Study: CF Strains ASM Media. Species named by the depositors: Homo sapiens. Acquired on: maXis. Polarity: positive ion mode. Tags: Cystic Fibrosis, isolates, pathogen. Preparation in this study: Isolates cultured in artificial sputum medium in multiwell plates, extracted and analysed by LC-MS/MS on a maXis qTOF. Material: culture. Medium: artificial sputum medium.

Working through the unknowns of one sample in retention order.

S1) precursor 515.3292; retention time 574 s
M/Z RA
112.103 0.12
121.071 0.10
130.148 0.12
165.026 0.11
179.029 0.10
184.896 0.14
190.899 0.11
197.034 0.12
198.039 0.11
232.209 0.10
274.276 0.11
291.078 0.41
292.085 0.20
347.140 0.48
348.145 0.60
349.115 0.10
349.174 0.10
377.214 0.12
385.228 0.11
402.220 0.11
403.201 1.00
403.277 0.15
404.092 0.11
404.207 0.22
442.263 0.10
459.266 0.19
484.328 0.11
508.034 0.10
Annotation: Precursor loses C4H8 to 459.266. Ion formula probably C31H48O4P+.

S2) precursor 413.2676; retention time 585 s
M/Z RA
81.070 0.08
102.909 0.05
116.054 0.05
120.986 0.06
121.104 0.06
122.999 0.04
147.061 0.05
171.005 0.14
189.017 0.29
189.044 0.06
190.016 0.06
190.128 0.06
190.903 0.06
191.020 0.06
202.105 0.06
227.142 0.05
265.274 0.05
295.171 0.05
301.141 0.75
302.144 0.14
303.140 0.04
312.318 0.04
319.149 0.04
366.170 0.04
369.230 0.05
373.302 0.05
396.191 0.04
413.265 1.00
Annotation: [M+Na]+ of C24H38O4; a weak lead is Diisooctyl phthalate, CC(C)CCCCCOC(=O)c1ccccc1C(=O)OCCCCCC(C)C or something close to it.
Candidates for C24H38O4 [M+Na]+, with the chance of each: Dioctyl Phthalate, CCCCCCCCOC(=O)c1ccccc1C(=O)OCCCCCCCC (0.30); Diisooctyl phthalate, CC(C)CCCCCOC(=O)c1ccccc1C(=O)OCCCCCC(C)C (0.23); CCCCCCC(C)OC(=O)c1ccccc1C(=O)OC(C)CCCCCC (0.05); something else (0.42)

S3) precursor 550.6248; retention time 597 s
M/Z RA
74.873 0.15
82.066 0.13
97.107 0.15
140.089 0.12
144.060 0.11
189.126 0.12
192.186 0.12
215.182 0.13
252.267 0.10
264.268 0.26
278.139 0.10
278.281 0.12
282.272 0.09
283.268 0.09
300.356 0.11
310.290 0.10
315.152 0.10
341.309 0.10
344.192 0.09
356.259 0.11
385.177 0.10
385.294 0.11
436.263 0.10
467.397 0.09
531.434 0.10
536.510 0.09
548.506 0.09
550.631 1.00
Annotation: Ion formula probably C38H80N+. This scan alone may not settle the call. Some main peaks are unassigned, so the spectrum may be mixed.

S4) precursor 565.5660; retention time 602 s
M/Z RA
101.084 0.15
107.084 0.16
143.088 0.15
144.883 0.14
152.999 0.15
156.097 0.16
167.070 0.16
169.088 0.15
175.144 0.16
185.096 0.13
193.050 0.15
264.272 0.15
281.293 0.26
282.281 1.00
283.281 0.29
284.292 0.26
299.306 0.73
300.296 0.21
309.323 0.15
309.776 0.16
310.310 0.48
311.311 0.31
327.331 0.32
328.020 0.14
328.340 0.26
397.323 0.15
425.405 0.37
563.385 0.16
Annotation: Composition C36H73N2O2+; not identified further. This scan alone may not settle the call. Some main peaks are unassigned, so the spectrum may be mixed.

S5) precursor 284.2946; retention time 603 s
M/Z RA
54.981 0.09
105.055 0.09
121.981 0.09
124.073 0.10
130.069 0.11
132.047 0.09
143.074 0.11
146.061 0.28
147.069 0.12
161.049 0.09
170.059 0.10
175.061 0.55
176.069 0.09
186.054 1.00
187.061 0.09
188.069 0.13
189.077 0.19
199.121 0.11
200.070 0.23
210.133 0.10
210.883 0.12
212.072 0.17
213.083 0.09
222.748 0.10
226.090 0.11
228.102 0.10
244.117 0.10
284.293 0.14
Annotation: Ion formula probably C18H38NO+. Some main peaks are unassigned, so the spectrum may be mixed.

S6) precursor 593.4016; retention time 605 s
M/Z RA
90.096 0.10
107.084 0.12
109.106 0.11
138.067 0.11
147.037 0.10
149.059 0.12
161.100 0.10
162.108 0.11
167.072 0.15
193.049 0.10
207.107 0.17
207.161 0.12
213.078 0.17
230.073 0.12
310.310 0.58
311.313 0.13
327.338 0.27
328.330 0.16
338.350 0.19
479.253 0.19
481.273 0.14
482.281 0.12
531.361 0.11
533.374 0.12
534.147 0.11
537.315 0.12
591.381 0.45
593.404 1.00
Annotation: Composition C32H58NaO8+; not identified further. This scan alone may not settle the call.

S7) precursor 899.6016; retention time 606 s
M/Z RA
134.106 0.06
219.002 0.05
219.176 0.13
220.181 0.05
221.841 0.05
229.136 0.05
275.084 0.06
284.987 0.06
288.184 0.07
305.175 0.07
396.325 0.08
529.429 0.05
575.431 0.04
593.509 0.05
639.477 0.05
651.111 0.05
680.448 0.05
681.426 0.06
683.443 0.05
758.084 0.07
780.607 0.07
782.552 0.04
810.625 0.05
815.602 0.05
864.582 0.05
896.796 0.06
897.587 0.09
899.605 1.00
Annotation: Ion formula probably C56H83O9+. Another ion of the same compound would help confirm this.

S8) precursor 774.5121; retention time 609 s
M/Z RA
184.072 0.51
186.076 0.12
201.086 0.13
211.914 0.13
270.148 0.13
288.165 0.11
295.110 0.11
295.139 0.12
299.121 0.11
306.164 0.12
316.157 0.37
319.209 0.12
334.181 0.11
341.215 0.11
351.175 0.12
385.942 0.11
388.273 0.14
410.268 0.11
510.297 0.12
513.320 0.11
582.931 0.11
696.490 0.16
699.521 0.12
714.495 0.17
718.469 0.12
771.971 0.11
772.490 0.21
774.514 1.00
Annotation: Precursor loses C2H4O2 to 714.495. Ion formula probably C44H73NO8P+. This scan alone may not settle the call.

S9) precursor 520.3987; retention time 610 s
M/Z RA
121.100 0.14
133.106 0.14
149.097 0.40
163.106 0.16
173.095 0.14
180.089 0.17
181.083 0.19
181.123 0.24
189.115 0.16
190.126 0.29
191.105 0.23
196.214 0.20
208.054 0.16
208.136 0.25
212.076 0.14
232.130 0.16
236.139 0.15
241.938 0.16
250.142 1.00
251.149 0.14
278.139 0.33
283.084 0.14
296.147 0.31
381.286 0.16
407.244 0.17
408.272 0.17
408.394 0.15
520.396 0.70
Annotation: Fragment formulas: 408.272 C23H38NO5+, 296.147 C15H22NO5+, 278.139 C15H20NO4+, 191.105 C12H15O2+, 181.123 C11H17O2+, 149.097 C10H13O+. Ion formula probably C31H54NO5+.

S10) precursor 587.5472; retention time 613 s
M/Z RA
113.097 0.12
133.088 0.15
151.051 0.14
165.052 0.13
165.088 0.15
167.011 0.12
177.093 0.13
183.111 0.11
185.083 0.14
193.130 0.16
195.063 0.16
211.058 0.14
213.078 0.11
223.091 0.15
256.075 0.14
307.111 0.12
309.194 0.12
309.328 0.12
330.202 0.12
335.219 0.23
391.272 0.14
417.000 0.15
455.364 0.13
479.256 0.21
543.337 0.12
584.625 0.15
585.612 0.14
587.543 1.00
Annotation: Composition C36H72N2NaO2+; not identified further. Another ion of the same compound would help confirm this.

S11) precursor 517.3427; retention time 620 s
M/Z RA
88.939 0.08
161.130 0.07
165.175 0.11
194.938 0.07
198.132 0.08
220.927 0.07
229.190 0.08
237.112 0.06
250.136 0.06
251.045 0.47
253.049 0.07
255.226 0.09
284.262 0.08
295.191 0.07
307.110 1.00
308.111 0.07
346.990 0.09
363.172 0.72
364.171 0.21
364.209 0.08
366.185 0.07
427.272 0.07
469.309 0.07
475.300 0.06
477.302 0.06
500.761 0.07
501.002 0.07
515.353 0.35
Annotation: Ion C31H50O4P+, likely [M+H]+ of C31H49O4P; structure open. This scan alone may not settle the call.
Candidates for C31H49O4P [M+H]+, with the chance of each: CC(C)OP(=O)(Oc1ccc(C(C)(C)C)cc1C(C)(C)C)Oc1ccc(C(C)(C)C)cc1C(C)(C)C (in silico) (0.11); CCCOP(=O)(Oc1ccc(C(C)(C)C)cc1C(C)(C)C)Oc1ccc(C(C)(C)C)cc1C(C)(C)C (in silico) (0.05); something else (0.84)

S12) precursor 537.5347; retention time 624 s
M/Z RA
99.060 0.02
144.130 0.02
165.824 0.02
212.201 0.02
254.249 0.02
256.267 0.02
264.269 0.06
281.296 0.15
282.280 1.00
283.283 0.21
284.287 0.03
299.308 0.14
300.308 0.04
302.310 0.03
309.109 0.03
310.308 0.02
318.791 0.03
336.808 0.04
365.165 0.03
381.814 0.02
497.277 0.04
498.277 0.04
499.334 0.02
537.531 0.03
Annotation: [M+H]+ of C34H68N2O2; a weak lead is N-[2-(hexadecanoylamino)ethyl]hexadecanamide, CCCCCCCCCCCCCCCC(=O)NCCNC(=O)CCCCCCCCCCCCCCC or something close to it. This scan alone may not settle the call.
Candidates for C34H68N2O2 [M+H]+, with the chance of each: N-[2-(hexadecanoylamino)ethyl]hexadecanamide, CCCCCCCCCCCCCCCC(=O)NCCNC(=O)CCCCCCCCCCCCCCC (0.56); 2-hexyl-N-[2-(2-hexyldecanoylamino)ethyl]decanamide, CCCCCCCCC(CCCCCC)C(=O)NCCNC(=O)C(CCCCCC)CCCCCCCC (0.03); something else (0.41)

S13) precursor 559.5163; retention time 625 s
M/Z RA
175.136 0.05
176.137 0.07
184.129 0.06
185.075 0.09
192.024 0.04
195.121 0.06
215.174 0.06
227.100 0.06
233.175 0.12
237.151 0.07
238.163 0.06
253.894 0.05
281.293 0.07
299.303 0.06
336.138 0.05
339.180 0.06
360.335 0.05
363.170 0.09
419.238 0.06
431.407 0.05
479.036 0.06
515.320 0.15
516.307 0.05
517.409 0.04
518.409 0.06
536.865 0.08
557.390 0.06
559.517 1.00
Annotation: Ion formula probably C34H68N2NaO2+. Another ion of the same compound would help confirm this.

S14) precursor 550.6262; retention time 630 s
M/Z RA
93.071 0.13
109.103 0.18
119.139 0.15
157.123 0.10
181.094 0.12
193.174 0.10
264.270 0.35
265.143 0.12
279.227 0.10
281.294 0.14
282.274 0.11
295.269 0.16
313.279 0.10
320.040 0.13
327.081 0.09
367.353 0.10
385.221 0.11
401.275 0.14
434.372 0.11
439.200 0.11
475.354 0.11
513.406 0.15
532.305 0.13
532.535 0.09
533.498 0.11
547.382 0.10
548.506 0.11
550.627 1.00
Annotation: Ion formula probably C38H80N+. This scan alone may not settle the call. Some main peaks are unassigned, so the spectrum may be mixed.

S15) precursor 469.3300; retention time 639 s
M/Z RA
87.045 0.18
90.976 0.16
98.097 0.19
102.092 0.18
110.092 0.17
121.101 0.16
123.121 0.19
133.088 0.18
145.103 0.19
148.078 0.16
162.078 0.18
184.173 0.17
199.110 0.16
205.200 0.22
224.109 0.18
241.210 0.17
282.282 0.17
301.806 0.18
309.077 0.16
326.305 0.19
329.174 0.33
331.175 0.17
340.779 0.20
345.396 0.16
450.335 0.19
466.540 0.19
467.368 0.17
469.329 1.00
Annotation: Ion formula probably C28H46NaO4+. This spectrum alone may not be enough to confirm it. Some main peaks are unassigned, so the spectrum may be mixed.

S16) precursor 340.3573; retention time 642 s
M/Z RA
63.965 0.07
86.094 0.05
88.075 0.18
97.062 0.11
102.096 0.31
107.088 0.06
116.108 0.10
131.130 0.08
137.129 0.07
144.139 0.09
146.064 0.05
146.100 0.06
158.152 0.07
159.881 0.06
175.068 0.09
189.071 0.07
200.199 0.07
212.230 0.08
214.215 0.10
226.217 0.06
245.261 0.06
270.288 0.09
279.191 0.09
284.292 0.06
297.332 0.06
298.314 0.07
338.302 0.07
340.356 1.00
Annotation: Ion formula probably C22H46NO+.

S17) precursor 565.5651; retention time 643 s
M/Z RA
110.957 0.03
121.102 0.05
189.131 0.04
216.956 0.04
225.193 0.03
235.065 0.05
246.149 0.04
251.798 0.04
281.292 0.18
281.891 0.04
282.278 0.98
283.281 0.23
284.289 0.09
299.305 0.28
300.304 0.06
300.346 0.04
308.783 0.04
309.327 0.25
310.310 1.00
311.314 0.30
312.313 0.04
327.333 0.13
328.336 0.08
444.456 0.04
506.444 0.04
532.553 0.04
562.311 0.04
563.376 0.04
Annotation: [M+H]+ of C36H72N2O2; probably N-[2-(hexadecanoylamino)ethyl]octadecanamide, CCCCCCCCCCCCCCCCCC(=O)NCCNC(=O)CCCCCCCCCCCCCCC or a near isomer. Likely class: Fatty Acyls.
Candidates for C36H72N2O2 [M+H]+, with the chance of each: N-[2-(hexadecanoylamino)ethyl]octadecanamide, CCCCCCCCCCCCCCCCCC(=O)NCCNC(=O)CCCCCCCCCCCCCCC (0.76); something else (0.24)

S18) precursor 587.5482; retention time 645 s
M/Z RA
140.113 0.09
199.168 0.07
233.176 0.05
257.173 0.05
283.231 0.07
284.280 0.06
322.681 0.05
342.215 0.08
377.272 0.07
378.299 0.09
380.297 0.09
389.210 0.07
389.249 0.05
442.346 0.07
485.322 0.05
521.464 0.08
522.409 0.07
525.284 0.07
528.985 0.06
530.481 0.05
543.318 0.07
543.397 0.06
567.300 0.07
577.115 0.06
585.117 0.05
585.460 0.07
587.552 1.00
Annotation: Composition C36H72N2NaO2+; not identified further. Another ion of the same compound would help confirm this.

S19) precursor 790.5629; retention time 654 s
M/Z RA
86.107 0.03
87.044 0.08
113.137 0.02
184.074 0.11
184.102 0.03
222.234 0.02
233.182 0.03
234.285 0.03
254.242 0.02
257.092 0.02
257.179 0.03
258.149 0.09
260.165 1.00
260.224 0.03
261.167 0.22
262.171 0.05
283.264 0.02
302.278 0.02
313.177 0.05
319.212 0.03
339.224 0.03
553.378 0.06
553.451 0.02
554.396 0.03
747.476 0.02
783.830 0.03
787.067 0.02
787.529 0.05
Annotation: Ion formula probably C42H81NO10P+. This scan alone may not settle the call.
